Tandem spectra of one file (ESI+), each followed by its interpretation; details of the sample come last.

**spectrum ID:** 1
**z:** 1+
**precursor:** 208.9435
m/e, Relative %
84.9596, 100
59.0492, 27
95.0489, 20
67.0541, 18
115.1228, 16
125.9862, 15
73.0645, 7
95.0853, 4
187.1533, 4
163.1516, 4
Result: Reads as inorganic or metal-containing ion. Estimated probability 0.80. tR 5.2 min.

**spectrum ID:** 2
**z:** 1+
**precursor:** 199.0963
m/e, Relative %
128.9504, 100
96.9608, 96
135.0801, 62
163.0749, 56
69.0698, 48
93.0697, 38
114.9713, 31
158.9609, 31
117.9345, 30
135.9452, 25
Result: The ion is C10H15O4+. Some main peaks are unassigned, so the spectrum may be mixed. tR 5.3 min.

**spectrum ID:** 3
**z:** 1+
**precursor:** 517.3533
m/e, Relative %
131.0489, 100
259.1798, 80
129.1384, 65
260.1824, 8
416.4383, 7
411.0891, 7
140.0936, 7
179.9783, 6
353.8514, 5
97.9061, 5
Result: The ion at 259.1798 would be the monomer if this is a proton-bound dimer. Ranked ion formulas (unconfirmed): C32H45N4O2+, score 0.09. By mass alone: 129.1384 C7H17N2+. tR 5.9 min.

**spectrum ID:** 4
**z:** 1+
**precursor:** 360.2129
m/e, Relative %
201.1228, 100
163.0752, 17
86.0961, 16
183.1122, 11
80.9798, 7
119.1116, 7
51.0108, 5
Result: [M+H]+ of C16H29N3O6; a weak lead is Leu-Asp-Ile, CCC(C)C(NC(=O)C(CC(=O)O)NC(=O)C(N)CC(C)C)C(=O)O or something close to it. Estimated probability 0.51. tR 7.5 min.
Annotated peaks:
  m/z 86.0961 C5H12N+
  m/z 163.0752 C10H11O2+
  m/z 183.1122 C9H15N2O2+
  m/z 201.1228 C9H17N2O3+

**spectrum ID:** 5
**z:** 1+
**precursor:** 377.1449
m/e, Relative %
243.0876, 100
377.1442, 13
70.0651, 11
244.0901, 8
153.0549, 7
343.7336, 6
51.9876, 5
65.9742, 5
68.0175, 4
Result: Tentatively Riboflavin, Cc1cc2nc3c(=O)[nH]c(=O)nc-3n(CC(O)C(O)C(O)CO)c2cc1C (C17H20N4O6, [M+H]+). Estimated probability 0.61. tR 7.6 min.
Chance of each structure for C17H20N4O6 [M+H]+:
  Riboflavin, Cc1cc2nc3c(=O)[nH]c(=O)nc-3n(CC(O)C(O)C(O)CO)c2cc1C 0.61
  Cc1ccc2c(nc3c(=O)[nH]c(=O)nc-3n2CC(O)C(O)C(O)CO)c1C 0.14
  C=c1nc2c(c(=O)[nH]1)=Nc1cc(C)c(O)cc1N2CC(O)C(O)C(O)CO 0.04
  other 0.21
Annotated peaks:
  m/z 70.0651 C4H8N+
  m/z 153.0549 C8H9O3+
  m/z 243.0876 C12H11N4O2+
  m/z 377.1442 precursor

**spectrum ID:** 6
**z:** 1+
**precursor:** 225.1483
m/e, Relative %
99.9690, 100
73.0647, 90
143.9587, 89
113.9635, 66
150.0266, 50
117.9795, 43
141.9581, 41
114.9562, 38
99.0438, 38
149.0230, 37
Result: Best ion formula, uncertain: C13H21O3+. Some main peaks are unassigned, so the spectrum may be mixed. tR 7.7 min.

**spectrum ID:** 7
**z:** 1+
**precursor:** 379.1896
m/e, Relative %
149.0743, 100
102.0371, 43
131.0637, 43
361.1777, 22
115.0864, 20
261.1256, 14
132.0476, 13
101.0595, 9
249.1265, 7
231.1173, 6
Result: Ranked ion formulas (unconfirmed): C16H31N2O6S+, score 0.82. Top candidate: [M+H]+ of C16H30N2O6S. If C16H31N2O6S+: fragments: 361.1777 C16H29N2O5S+, 261.1256 C11H21N2O3S+, 249.1265 C10H21N2O3S+, 149.0743 C5H13N2OS+, 132.0476 C5H10NOS+, 131.0637 C5H11N2S+, 115.0864 C5H11N2O+, 102.0371 C4H8NS+, 101.0595 C5H9O2+. tR 7.8 min.

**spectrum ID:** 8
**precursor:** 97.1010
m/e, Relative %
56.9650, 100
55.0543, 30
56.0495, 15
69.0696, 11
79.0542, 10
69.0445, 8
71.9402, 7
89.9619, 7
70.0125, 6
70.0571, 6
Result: The ion is C7H13+. Possibly formed in the source. tR 8.0 min.

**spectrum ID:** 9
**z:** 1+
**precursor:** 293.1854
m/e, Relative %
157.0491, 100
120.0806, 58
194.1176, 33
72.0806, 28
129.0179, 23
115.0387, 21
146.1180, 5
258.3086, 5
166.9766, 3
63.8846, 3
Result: By mass alone: 146.1180 C7H16NO2+, 120.0806 C8H10N+, 115.0387 C5H7O3+, 72.0806 C4H10N+. Commonly read as 120.0806 (phenylalanine immonium), though other structures fit. tR 8.0 min.

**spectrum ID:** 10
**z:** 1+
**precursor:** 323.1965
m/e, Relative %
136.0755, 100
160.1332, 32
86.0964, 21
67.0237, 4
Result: Likely formula C17H26N2O4 ([M+H]+, ion C17H27N2O4+). Estimated probability 0.77. tR 8.0 min.
Chance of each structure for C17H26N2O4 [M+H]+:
  CCOC(=O)C(NC(=O)C(N)Cc1ccc(O)cc1)C(C)CC (in silico) 0.13
  other 0.87
Annotated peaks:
  m/z 86.0964 C5H12N+
  m/z 136.0755 C8H10NO+
  m/z 160.1332 C8H18NO2+

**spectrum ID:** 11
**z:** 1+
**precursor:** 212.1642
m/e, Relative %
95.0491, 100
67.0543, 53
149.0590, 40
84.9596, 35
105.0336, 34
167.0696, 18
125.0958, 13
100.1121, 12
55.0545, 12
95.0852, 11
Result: Likely formula C12H18O2 ([M+NH4]+, ion C12H22NO2+). Estimated probability 0.84. tR 8.1 min.
Annotated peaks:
  m/z 55.0545 C4H7+
  m/z 67.0543 C5H7+
  m/z 95.0491 C6H7O+
  m/z 95.0852 C7H11+
  m/z 105.0336 C7H5O+
  m/z 125.0958 C8H13O+ (C4H9NO lost)

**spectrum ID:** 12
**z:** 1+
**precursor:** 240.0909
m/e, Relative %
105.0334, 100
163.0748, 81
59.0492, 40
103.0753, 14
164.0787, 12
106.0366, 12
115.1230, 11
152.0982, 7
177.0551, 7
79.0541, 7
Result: By mass alone: 103.0753 C5H11O2+, 79.0541 C6H7+, 59.0492 C3H7O+. tR 8.3 min.

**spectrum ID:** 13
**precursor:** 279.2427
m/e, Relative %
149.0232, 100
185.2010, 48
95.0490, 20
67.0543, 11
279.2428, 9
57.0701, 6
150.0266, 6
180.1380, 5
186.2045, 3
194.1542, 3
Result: By mass alone: 95.0490 C6H7O+, 67.0543 C5H7+, 57.0701 C4H9+. tR 8.5 min.

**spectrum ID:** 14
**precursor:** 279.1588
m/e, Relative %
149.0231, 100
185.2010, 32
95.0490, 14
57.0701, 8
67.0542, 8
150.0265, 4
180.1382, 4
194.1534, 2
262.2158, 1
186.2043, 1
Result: [M+H]+ of C16H22O4; a weak lead is Dibutyl phthalate, CCCCOC(=O)c1ccccc1C(=O)OCCCC or something close to it. Class: Benzene and substituted derivatives. Estimated probability 0.53. tR 8.5 min.
Chance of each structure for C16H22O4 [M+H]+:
  Dibutyl phthalate, CCCCOC(=O)c1ccccc1C(=O)OCCCC 0.53
  Diisobutyl phthalate, CC(C)COC(=O)c1ccccc1C(=O)OCC(C)C 0.10
  MEHP, CCCCC(CC)COC(=O)c1ccccc1C(=O)O 0.04
  Octyl hydrogen phthalate, CCCCCCCCOC(=O)c1ccccc1C(=O)O 0.04
  other 0.29
Annotated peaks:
  m/z 57.0701 C4H9+
  m/z 67.0542 C5H7+
  m/z 95.0490 C6H7O+
  m/z 149.0231 C8H5O3+

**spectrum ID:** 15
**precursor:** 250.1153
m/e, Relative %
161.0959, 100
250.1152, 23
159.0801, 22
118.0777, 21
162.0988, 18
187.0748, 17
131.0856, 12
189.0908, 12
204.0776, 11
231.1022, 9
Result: The ion is C14H17O4+. What was isolated is the M+1 isotope of that ion. Estimated probability 0.94. tR 8.8 min.

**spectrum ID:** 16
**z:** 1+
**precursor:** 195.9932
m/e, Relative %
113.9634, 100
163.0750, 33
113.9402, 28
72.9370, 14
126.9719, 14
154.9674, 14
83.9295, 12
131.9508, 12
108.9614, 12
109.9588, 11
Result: Reads as inorganic or metal-containing ion. Estimated probability 0.80. tR 9.1 min.

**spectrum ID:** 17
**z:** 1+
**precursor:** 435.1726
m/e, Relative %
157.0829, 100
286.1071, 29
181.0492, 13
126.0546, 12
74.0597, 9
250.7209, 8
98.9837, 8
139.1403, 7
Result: Ranked ion formulas (unconfirmed): C19H28N2NaO8+, score 0.13. By mass alone: 126.0546 C6H8NO2+, 74.0597 C3H8NO+. tR 9.5 min.

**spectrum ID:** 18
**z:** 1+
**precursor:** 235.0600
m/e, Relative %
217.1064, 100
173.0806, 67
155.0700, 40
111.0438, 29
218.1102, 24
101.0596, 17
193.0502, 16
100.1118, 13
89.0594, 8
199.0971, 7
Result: Likely formula C12H10O5 ([M+H]+, ion C12H11O5+). Some main peaks are unassigned, so the spectrum may be mixed. tR 9.7 min.

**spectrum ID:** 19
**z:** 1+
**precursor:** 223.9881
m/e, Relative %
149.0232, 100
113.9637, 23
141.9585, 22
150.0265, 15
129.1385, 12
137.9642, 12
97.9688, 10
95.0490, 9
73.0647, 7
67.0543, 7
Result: Reads as inorganic or metal-containing ion. Estimated probability 0.80. tR 9.7 min.

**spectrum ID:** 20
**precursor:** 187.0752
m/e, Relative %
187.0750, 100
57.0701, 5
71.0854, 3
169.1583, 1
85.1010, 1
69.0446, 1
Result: The ion is C12H11O2+. This ion alone may not settle the call. tR 9.8 min.

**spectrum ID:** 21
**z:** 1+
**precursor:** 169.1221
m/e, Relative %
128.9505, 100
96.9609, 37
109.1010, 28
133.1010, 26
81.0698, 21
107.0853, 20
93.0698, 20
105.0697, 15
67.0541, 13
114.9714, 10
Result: Likely formula C10H16O2 ([M+H]+, ion C10H17O2+). Estimated probability 0.93. tR 9.8 min.
Annotated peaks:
  m/z 67.0541 C5H7+
  m/z 81.0698 C6H9+ (C4H8O2 lost)
  m/z 93.0698 C7H9+ (C3H8O2 lost)
  m/z 105.0697 C8H9+ (C2H8O2 lost)
  m/z 107.0853 C8H11+ (C2H6O2 lost)
  m/z 109.1010 C8H13+ (C2H4O2 lost)
  m/z 133.1010 C10H13+ (2 H2O lost)

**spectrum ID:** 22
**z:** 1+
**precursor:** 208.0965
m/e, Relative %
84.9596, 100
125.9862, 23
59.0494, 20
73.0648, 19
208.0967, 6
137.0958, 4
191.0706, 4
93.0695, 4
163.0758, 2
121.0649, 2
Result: Best ion formula, uncertain: C11H14NO3+. This ion alone may not settle the call. Some main peaks are unassigned, so the spectrum may be mixed. tR 9.8 min.

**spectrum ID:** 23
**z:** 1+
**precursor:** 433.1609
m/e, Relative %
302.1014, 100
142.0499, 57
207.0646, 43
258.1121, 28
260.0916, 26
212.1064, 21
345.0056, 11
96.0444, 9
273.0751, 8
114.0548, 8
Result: Ranked ion formulas (unconfirmed): C21H25N2O8+, score 0.13. By mass alone: 142.0499 C6H8NO3+, 114.0548 C5H8NO2+, 96.0444 C5H6NO+. tR 9.9 min.

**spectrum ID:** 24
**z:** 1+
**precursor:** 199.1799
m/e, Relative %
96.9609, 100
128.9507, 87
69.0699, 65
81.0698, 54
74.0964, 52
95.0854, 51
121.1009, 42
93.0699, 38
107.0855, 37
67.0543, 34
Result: Best ion formula, uncertain: C11H23N2O+. The call may need more than this one scan. Estimated probability 0.73. tR 9.9 min.
Annotated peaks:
  m/z 67.0543 C5H7+
  m/z 69.0699 C5H9+
  m/z 74.0964 C4H12N+
  m/z 81.0698 C6H9+
  m/z 93.0699 C7H9+
  m/z 95.0854 C7H11+
  m/z 107.0855 C8H11+ (C3H12N2O lost)
  m/z 121.1009 C9H13+ (C2H10N2O lost)

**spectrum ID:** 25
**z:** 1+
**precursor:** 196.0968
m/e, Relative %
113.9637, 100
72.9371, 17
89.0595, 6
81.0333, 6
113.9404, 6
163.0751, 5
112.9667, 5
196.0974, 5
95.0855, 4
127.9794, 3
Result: Best ion formula, uncertain: C10H14NO3+. The call may need more than this one scan. Some main peaks are unassigned, so the spectrum may be mixed. tR 10.1 min.

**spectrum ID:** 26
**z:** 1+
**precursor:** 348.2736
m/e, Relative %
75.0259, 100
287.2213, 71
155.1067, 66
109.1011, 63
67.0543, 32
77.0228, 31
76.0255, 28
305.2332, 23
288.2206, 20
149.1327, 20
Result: Likely formula C18H34O5 ([M+NH4]+, ion C18H38NO5+). Estimated probability 0.79. tR 10.1 min.
Annotated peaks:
  m/z 67.0543 C5H7+
  m/z 77.0228 C2H5O3+
  m/z 109.1011 C8H13+
  m/z 149.1327 C11H17+
  m/z 155.1067 C9H15O2+
  m/z 287.2213 C16H31O4+ (C2H7NO lost)

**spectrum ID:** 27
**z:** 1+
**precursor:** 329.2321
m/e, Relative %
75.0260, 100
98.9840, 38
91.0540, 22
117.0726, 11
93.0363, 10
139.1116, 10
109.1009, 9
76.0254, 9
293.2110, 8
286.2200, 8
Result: Best ion formula, uncertain: C18H33O5+. This scan alone may not settle the call. Some main peaks are unassigned, so the spectrum may be mixed. tR 10.2 min.

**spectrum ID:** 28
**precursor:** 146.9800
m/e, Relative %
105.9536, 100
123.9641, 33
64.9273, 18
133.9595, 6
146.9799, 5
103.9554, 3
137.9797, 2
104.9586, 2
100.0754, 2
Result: Reads as inorganic or metal-containing ion. Estimated probability 0.80. tR 10.4 min.

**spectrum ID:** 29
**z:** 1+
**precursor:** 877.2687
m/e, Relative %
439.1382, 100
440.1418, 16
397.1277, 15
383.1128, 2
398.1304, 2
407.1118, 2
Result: Likely formula C24H22O8 ([2M+H]+, ion C48H45O16+). This ion alone may not settle the call. Estimated probability 0.85. tR 10.4 min.
Annotated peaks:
  m/z 397.1277 C22H21O7+
  m/z 439.1382 C24H23O8+

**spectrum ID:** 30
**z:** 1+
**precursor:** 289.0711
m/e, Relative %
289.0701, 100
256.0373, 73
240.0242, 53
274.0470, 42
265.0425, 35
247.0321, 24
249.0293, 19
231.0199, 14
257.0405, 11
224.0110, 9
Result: Likely formula C15H12O6 ([M+H]+, ion C15H13O6+). tR 10.4 min.

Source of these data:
Organisms in the study include: Aspergillaceae sp., Meruliaceae sp.
Mass spectrometer: Q Exactive Plus
Material: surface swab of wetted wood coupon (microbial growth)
Extract: ethanol swab extract
Method: reverse phase LC-MS/MS, Q Exactive Plus
Data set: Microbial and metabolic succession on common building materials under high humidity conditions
Tags: metabolomics, built environment, wood
